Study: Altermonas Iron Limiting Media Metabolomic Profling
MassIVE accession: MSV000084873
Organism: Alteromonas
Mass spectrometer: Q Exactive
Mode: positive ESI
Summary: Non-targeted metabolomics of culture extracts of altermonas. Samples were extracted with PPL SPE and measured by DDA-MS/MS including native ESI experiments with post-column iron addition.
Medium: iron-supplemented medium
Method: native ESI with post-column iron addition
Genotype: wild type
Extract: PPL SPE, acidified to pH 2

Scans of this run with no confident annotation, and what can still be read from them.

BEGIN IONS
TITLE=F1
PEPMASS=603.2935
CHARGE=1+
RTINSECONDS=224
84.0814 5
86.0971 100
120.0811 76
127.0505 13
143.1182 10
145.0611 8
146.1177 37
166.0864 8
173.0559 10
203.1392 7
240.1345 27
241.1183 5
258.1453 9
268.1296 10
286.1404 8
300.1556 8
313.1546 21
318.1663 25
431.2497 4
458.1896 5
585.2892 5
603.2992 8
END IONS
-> By mass alone: 173.0559 C6H9N2O4+, 146.1177 C7H16NO2+, 145.0611 C5H9N2O3+, 143.1182 C7H15N2O+, 127.0505 C5H7N2O2+, 120.0811 C8H10N+, 86.0971 C5H12N+, 84.0814 C5H10N+. Often a marker: 120.0811 (phenylalanine immonium), 86.0971 (leucine or isoleucine immonium); isomers are possible.

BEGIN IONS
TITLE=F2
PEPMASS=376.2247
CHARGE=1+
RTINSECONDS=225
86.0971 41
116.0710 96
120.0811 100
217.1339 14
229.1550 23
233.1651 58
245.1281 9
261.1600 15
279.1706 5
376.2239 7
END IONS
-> Tentatively Leu-Phe-Pro, CC(C)CC(N)C(=O)NC(Cc1ccccc1)C(=O)N1CCCC1C(=O)O or a related isomer (C20H29N3O4, [M+H]+).
Peak formulas, by exact mass: 376.2239: precursor; 279.1706: C15H23N2O3+ loss of C5H7NO; 261.1600: C15H21N2O2+ loss of C5H9NO2; 245.1281: C14H17N2O2+ loss of C6H13NO2; 233.1651: C14H21N2O+ loss of C6H9NO3; 229.1550: C11H21N2O3+ loss of C9H9NO; 217.1339: C13H17N2O+ loss of C7H13NO3; 120.0811: C8H10N+; 116.0710: C5H10NO2+; 86.0971: C5H12N+
Structure candidates for C20H29N3O4 [M+H]+, most likely first: Leu-Phe-Pro, CC(C)CC(N)C(=O)NC(Cc1ccccc1)C(=O)N1CCCC1C(=O)O, p=0.25; Ile-Phe-Pro, CCC(C)C(N)C(=O)NC(Cc1ccccc1)C(=O)N1CCCC1C(=O)O, p=0.09; Phe-Leu-Pro, CC(C)CC(NC(=O)C(N)Cc1ccccc1)C(=O)N1CCCC1C(=O)O, p=0.04; Phe-Ile-Pro, CCC(C)C(NC(=O)C(N)Cc1ccccc1)C(=O)N1CCCC1C(=O)O, p=0.04; other, p=0.58

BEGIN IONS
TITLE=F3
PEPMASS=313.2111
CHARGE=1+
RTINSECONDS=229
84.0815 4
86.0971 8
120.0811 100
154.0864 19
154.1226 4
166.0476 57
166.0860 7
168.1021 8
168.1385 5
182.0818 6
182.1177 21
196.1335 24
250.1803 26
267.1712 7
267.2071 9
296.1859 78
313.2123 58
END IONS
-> Best ion formula, uncertain: C16H29N2O4+. This ion alone may not settle the call.
Peak formulas, by exact mass: 313.2123: precursor; 296.1859: C16H26NO4+ loss of NH3; 267.2071: C15H27N2O2+ loss of CH2O2; 267.1712: C14H23N2O3+ loss of C2H6O; 250.1803: C15H24NO2+ loss of CH5NO2; 196.1335: C11H18NO2+ loss of C5H11NO2; 182.1177: C10H16NO2+ loss of C6H13NO2; 182.0818: C9H12NO3+ loss of C7H17NO; 168.1385: C10H18NO+ loss of C6H11NO3; 168.1021: C9H14NO2+ loss of C7H15NO2; 166.0860: C9H12NO2+ loss of C7H17NO2; 154.1226: C9H16NO+ loss of C7H13NO3; 154.0864: C8H12NO2+ loss of C8H17NO2; 120.0811: C8H10N+ loss of C8H19NO4; 86.0971: C5H12N+; 84.0815: C5H10N+

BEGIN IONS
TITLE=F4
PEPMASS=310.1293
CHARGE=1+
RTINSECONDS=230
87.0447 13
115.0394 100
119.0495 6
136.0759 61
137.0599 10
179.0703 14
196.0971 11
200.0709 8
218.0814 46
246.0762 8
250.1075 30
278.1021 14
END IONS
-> Tentatively COC(=O)CCC(=O)NC(Cc1ccc(O)cc1)C(=O)OC or a related isomer (C15H19NO6, [M+H]+). Likely class: Carboxylic acids and derivatives.
Peak formulas, by exact mass: 278.1021: C14H16NO5+ loss of CH4O; 250.1075: C13H16NO4+ loss of C2H4O2; 246.0762: C13H12NO4+ loss of C2H8O2; 218.0814: C12H12NO3+ loss of C3H8O3; 200.0709: C12H10NO2+ loss of C3H10O4; 196.0971: C10H14NO3+ loss of C5H6O3; 179.0703: C10H11O3+ loss of C5H9NO3; 137.0599: C8H9O2+ loss of C7H11NO4; 136.0759: C8H10NO+ loss of C7H10O5; 119.0495: C8H7O+ loss of C7H13NO5; 115.0394: C5H7O3+ loss of C10H13NO3; 87.0447: C4H7O2+
Structure candidates for C15H19NO6 [M+H]+, most likely first: COC(=O)CCC(=O)NC(Cc1ccc(O)cc1)C(=O)OC, p=0.27; other, p=0.73

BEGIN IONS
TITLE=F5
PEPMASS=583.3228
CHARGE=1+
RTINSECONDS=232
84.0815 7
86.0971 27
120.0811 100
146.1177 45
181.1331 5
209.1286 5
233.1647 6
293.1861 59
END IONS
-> By mass alone: 146.1177 C7H16NO2+, 120.0811 C8H10N+, 86.0971 C5H12N+, 84.0815 C5H10N+. Often a marker: 120.0811 (phenylalanine immonium), 86.0971 (leucine or isoleucine immonium); isomers are possible.

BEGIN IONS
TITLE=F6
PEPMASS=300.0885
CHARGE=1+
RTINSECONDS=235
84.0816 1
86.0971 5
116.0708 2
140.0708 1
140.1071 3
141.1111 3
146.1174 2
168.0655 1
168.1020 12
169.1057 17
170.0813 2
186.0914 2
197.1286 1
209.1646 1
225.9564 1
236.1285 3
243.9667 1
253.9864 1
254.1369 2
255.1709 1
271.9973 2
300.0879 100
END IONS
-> By mass alone: 170.0813 C8H12NO3+, 168.0655 C8H10NO3+, 140.1071 C8H14NO+, 116.0708 C5H10NO2+, 86.0971 C5H12N+, 84.0816 C5H10N+. Often a marker: 86.0971 (leucine or isoleucine immonium); isomers are possible.

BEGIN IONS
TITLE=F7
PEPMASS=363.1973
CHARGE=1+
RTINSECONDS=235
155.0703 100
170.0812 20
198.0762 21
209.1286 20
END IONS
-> By mass alone: 155.0703 C8H11O3+.

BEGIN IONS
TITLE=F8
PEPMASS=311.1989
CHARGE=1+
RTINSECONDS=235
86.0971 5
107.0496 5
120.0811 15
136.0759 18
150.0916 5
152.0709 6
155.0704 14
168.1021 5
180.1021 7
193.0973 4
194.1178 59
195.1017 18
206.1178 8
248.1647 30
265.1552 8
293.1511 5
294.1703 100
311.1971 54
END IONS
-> By mass alone: 120.0811 C8H10N+, 107.0496 C7H7O+, 86.0971 C5H12N+. Often a marker: 120.0811 (phenylalanine immonium); isomers are possible.

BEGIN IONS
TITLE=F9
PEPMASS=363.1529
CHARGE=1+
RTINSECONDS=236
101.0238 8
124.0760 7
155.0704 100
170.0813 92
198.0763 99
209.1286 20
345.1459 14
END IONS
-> Tentative formulas, best first: C16H24N2NaO6+ (89% of fragment height). The first would be C16H24N2O6 as [M+Na]+. Assuming C16H24N2NaO6+: fragment formulas: 209.1286 C11H17N2O2+, 198.0763 C9H12NO4+, 170.0813 C8H12NO3+, 155.0704 C8H11O3+, 124.0760 C7H10NO+, 101.0238 C4H5O3+.

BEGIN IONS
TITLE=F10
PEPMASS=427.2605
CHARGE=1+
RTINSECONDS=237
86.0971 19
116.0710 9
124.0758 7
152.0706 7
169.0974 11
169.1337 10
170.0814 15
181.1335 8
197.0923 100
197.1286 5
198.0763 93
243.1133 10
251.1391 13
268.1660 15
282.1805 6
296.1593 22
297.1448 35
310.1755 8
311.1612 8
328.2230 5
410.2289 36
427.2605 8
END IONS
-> By mass alone: 170.0814 C8H12NO3+, 169.1337 C9H17N2O+, 169.0974 C8H13N2O2+, 152.0706 C8H10NO2+, 124.0758 C7H10NO+, 116.0710 C5H10NO2+, 86.0971 C5H12N+. Often a marker: 86.0971 (leucine or isoleucine immonium); isomers are possible.

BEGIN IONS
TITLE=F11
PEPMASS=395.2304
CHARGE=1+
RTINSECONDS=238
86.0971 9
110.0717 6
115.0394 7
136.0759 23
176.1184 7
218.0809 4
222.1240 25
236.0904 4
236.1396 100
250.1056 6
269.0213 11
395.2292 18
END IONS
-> By mass alone: 136.0759 C8H10NO+, 115.0394 C5H7O3+, 110.0717 C5H8N3+, 86.0971 C5H12N+. Often a marker: 136.0759 (tyrosine immonium); isomers are possible. Tentative formulas, best first: C19H31N4O5+ (82% of fragment height).

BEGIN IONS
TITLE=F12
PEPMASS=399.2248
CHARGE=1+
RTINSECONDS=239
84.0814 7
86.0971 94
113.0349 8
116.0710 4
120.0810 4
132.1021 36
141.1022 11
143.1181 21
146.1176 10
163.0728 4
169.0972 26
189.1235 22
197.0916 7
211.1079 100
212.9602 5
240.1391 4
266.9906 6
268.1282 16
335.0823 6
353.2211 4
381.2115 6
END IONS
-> By mass alone: 169.0972 C8H13N2O2+, 146.1176 C7H16NO2+, 143.1181 C7H15N2O+, 141.1022 C7H13N2O+, 132.1021 C6H14NO2+, 113.0349 C4H5N2O2+, 86.0971 C5H12N+, 84.0814 C5H10N+. Often a marker: 86.0971 (leucine or isoleucine immonium); isomers are possible. Tentative formulas, best first: C18H31N4O6+ (79% of fragment height).

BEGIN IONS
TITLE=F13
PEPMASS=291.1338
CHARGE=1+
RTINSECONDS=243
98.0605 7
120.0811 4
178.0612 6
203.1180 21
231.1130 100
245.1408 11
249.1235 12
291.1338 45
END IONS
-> Best ion formula, uncertain: C15H19N2O4+.
Peak formulas, by exact mass: 291.1338: precursor; 249.1235: C13H17N2O3+ loss of C2H2O; 231.1130: C13H15N2O2+ loss of C2H4O2; 203.1180: C12H15N2O+ loss of C3H4O3; 120.0811: C8H10N+ loss of C7H9NO4; 98.0605: C5H8NO+ loss of C10H11NO3

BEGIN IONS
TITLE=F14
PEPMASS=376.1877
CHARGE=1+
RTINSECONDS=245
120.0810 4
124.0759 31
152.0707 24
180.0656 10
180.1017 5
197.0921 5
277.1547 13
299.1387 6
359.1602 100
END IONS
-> Likely formula C19H25N3O5 ([M+H]+, ion C19H26N3O5+).
Peak formulas, by exact mass: 359.1602: C19H23N2O5+ loss of NH3; 299.1387: C17H19N2O3+ loss of C2H7NO2; 277.1547: C15H21N2O3+ loss of C4H5NO2; 197.0921: C9H13N2O3+ loss of C10H13NO2; 180.1017: C10H14NO2+ loss of C9H12N2O3; 180.0656: C9H10NO3+ loss of C10H16N2O2; 152.0707: C8H10NO2+; 124.0759: C7H10NO+; 120.0810: C8H10N+
Structure candidates for C19H25N3O5 [M+H]+, most likely first: COC(=O)C(Cc1ccccc1)NC(=O)C1CCCN1C(=O)CCC(N)=O (in silico), p=0.12; other, p=0.88

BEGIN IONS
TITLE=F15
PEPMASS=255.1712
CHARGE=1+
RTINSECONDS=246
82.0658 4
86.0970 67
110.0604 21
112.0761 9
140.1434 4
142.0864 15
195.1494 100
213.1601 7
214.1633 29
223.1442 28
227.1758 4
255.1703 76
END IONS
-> Best ion formula, uncertain: C13H23N2O3+. This ion alone may not settle the call.
Peak formulas, by exact mass: 255.1703: precursor; 227.1758: C12H23N2O2+ loss of CO; 223.1442: C12H19N2O2+ loss of CH4O; 213.1601: C11H21N2O2+ loss of C2H2O; 195.1494: C11H19N2O+ loss of C2H4O2; 142.0864: C7H12NO2+ loss of C6H11NO; 140.1434: C9H18N+ loss of C4H5NO3; 112.0761: C6H10NO+ loss of C7H13NO2; 110.0604: C6H8NO+ loss of C7H15NO2; 86.0970: C5H12N+ loss of C8H11NO3; 82.0658: C5H8N+ loss of C8H15NO3

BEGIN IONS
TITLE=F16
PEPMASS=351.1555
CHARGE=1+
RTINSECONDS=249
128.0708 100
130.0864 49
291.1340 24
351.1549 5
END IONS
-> Precursor loses C2H4O2 to 291.1340. Tentative formulas, best first: C17H23N2O6+ (96% of fragment height). The first would be C17H22N2O6 as [M+H]+. Assuming C17H23N2O6+: fragment formulas: 291.1340 C15H19N2O4+, 130.0864 C6H12NO2+, 128.0708 C6H10NO2+.

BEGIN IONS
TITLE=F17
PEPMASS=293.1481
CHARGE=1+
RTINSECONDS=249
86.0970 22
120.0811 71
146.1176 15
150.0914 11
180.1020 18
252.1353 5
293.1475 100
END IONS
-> By mass alone: 150.0914 C9H12NO+, 146.1176 C7H16NO2+, 120.0811 C8H10N+, 86.0970 C5H12N+. Often a marker: 120.0811 (phenylalanine immonium), 86.0970 (leucine or isoleucine immonium); isomers are possible.

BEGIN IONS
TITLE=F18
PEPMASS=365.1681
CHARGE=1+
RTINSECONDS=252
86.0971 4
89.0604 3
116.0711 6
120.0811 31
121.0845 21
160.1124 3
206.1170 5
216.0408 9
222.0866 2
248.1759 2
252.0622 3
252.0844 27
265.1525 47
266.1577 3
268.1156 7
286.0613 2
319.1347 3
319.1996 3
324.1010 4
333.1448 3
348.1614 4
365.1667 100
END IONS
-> Likely formula C16H26N2O6 ([M+Na]+, ion C16H26N2NaO6+). This ion alone may not settle the call.
Peak formulas, by exact mass: 365.1667: precursor; 268.1156: C11H19NNaO5+ loss of C5H7NO; 265.1525: C12H22N2NaO3+ loss of C4H4O3; 252.0844: C10H15NNaO5+ loss of C6H11NO; 206.1170: C12H16NO2+ loss of C4H10NNaO4; 160.1124: C11H14N+; 120.0811: C8H10N+; 116.0711: C5H10NO2+; 89.0604: C4H9O2+; 86.0971: C5H12N+

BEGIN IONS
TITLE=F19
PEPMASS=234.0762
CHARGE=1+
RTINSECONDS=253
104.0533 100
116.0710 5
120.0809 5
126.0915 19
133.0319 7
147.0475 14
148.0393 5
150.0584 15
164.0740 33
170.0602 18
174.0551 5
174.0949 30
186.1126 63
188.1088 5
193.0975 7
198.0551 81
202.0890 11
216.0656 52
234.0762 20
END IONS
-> Best ion formula, uncertain: C12H12NO4+. Some main peaks are unassigned, so the spectrum may be mixed.

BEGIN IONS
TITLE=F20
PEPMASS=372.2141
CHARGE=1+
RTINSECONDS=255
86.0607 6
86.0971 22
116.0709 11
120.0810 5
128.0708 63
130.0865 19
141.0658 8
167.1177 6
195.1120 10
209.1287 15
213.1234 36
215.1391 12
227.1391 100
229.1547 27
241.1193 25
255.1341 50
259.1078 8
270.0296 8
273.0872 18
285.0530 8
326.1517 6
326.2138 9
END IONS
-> Likely formula C17H29N3O6 ([M+H]+, ion C17H30N3O6+).
Peak formulas, by exact mass: 259.1078: C14H15N2O3+ loss of C3H15NO3; 255.1341: C12H19N2O4+ loss of C5H11NO2; 241.1193: C11H17N2O4+ loss of C6H13NO2; 229.1547: C11H21N2O3+ loss of C6H9NO3; 227.1391: C11H19N2O3+ loss of C6H11NO3; 215.1391: C10H19N2O3+ loss of C7H11NO3; 213.1234: C10H17N2O3+ loss of C7H13NO3; 209.1287: C11H17N2O2+ loss of C6H13NO4; 167.1177: C9H15N2O+; 141.0658: C6H9N2O2+; 130.0865: C6H12NO2+; 128.0708: C6H10NO2+; 120.0810: C8H10N+; 116.0709: C5H10NO2+; 86.0971: C5H12N+; 86.0607: C4H8NO+

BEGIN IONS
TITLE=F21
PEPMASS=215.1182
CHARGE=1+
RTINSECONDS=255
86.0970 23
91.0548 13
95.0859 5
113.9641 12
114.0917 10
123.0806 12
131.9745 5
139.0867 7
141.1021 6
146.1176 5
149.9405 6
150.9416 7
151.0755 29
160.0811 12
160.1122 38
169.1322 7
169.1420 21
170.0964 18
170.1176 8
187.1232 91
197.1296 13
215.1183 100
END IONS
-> Likely formula C13H14N2O ([M+H]+, ion C13H15N2O+).
Peak formulas, by exact mass: 215.1183: precursor; 187.1232: C12H15N2+ loss of CO; 170.0964: C12H12N+ loss of CH3NO; 160.1122: C11H14N+ loss of C2HNO; 139.0867: C7H11N2O+ loss of C6H4; 123.0806: C8H11O+ loss of C5H4N2; 95.0859: C7H11+ loss of C6H4N2O; 91.0548: C7H7+ loss of C6H8N2O

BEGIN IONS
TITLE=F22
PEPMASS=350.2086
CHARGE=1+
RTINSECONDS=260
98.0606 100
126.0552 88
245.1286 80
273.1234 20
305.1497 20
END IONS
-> Precursor loses C2H7N to 305.1497. By mass alone: 126.0552 C6H8NO2+, 98.0606 C5H8NO+. Tentative formulas, best first: C18H28N3O4+ (100% of fragment height).
